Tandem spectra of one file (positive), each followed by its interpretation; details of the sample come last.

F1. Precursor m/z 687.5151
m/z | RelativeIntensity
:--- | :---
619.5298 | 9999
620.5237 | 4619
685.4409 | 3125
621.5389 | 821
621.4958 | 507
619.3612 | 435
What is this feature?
Likely inorganic or metal-containing ion. Estimated probability 0.80. Observed at 647 s.

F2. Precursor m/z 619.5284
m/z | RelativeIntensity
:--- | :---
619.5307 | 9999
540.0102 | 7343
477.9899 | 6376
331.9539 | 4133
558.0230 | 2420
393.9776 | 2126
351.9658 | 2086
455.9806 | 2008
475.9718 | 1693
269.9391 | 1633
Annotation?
Likely inorganic or metal-containing ion. Estimated probability 0.65. Observed at 649 s.

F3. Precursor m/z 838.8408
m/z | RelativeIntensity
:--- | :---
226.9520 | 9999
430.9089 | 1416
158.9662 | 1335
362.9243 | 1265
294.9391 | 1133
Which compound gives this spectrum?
Reads as salt cluster ion (C12H8O20F6Na11+). Estimated probability 0.89. Observed at 656 s.

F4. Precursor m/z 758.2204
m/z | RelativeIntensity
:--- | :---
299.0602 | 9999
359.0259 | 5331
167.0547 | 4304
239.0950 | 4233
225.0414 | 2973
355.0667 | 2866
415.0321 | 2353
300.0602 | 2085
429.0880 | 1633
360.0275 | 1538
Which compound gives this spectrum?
Likely siloxane background ion. Estimated probability 0.95. Observed at 658 s.

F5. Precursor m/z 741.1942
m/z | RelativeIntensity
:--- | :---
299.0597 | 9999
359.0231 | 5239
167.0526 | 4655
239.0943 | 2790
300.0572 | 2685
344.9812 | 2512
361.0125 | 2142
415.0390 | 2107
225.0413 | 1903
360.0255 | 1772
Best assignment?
Likely siloxane background ion. This scan alone may not settle the call. Estimated probability 0.93. Observed at 660 s.

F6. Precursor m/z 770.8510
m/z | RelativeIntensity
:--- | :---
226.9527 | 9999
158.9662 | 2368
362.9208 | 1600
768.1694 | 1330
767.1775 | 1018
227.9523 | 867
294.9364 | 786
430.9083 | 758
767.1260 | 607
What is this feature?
Reads as salt cluster ion (C11H7O18F6Na10+). This scan alone may not settle the call. Estimated probability 0.88. Observed at 667 s.

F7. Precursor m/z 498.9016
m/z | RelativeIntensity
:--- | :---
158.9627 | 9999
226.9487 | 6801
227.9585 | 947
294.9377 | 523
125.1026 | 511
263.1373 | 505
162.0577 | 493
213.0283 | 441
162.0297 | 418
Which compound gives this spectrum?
Likely inorganic or metal-containing ion. Estimated probability 0.80. Observed at 670 s.

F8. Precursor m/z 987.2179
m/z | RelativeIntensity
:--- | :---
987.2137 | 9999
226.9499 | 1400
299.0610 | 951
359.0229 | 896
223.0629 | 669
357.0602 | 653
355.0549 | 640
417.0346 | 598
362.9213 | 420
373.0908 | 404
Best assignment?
Likely siloxane background ion. This scan alone may not settle the call. Estimated probability 0.93. Observed at 683 s.

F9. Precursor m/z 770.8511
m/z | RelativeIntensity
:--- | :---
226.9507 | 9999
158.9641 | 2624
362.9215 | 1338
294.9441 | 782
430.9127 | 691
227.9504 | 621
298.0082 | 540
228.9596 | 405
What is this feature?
Reads as salt cluster ion (C11H7O18F6Na10+). This scan alone may not settle the call. Estimated probability 0.87. Observed at 698 s.

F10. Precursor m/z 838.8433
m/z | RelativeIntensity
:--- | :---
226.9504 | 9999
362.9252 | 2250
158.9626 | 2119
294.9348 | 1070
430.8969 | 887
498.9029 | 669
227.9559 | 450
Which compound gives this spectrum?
Reads as salt cluster ion (C12H8O20F6Na11+). Estimated probability 0.89. Observed at 706 s.

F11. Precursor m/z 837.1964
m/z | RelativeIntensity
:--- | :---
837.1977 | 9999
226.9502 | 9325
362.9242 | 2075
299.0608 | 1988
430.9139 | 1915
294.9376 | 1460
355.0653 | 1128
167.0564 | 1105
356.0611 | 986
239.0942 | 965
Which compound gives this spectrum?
Likely siloxane background ion. This scan alone may not settle the call. Estimated probability 0.93. Observed at 717 s.

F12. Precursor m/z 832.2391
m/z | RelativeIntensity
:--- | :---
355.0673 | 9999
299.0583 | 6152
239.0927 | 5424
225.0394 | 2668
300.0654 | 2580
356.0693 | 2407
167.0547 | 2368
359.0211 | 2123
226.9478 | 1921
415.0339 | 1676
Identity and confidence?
Likely siloxane background ion. Estimated probability 0.95. Observed at 718 s.

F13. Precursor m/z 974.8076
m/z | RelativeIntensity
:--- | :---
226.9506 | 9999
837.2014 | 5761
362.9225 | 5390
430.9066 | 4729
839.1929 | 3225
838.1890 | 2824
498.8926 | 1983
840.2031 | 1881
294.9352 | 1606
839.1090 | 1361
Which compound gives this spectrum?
Tentative composition C63H108NO6+. This scan alone may not settle the call. Much of the strong signal is not assigned to this ion. Observed at 726 s.

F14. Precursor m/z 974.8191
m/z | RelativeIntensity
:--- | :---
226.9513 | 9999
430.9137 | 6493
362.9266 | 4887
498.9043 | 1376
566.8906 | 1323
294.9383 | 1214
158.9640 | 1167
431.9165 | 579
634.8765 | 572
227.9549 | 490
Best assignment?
Reads as salt cluster ion (C14H14O28Na15+). Estimated probability 0.65. Observed at 733 s.

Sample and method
Source given for the study: animalia
Mass spectrometer: maXis
Preparation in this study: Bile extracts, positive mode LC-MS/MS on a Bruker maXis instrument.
Material: bile
Method: positive mode LC-MS/MS, maXis
Dataset: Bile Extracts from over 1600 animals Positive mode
